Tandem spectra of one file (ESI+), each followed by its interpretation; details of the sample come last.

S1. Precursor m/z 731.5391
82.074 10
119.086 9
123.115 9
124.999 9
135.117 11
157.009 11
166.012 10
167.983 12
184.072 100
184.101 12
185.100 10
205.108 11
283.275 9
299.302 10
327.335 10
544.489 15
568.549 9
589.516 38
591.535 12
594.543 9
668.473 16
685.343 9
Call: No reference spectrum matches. Formula: undetermined. By mass alone: 135.117 C10H15+, 119.086 C9H11+. RT = 633 s

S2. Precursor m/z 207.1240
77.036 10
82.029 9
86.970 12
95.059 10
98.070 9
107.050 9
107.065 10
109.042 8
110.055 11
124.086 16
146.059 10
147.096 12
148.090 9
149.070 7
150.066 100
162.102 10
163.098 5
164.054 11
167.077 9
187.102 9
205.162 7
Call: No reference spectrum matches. Ranked ion formulas (unconfirmed): C10H15N4O+ 0.09. Neutral losses: CH3NO to 162.102. By mass alone: 82.029 C4H4NO+. RT = 578 s

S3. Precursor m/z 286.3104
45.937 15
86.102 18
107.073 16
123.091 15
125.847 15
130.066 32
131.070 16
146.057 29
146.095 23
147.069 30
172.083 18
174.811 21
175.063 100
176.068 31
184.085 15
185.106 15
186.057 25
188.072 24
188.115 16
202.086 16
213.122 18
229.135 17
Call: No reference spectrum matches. Formula: undetermined. RT = 675 s

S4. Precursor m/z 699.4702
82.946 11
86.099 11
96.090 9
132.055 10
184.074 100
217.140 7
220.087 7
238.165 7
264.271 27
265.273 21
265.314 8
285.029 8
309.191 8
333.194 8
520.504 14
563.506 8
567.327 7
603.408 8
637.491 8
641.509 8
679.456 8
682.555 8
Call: Best ion formula, uncertain: C37H68N2O8P+. RT = 659 s.
Fragment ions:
m/z 238.165 C10H24NO5+
m/z 520.504 C34H66NO2+
m/z 603.408 C31H60N2O7P+ loss of C6H8O

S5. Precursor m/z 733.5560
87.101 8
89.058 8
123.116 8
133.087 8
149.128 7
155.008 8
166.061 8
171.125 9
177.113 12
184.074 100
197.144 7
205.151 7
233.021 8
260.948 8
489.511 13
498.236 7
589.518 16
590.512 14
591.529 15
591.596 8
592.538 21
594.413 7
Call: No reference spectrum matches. Formula: undetermined. Neutral losses: C2H8NO4P to 592.538. By mass alone: 89.058 C4H9O2+. RT = 634 s

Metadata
Study organism: Homo sapiens
Acquired on: maXis
Study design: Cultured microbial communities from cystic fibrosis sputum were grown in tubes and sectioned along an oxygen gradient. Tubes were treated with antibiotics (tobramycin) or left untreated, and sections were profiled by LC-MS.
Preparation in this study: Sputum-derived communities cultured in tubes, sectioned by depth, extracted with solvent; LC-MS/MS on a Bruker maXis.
Treatment: untreated
Material: sputum culture section
Study: 3D WinCF Tubes
Keywords: cystic fibrosis
Repository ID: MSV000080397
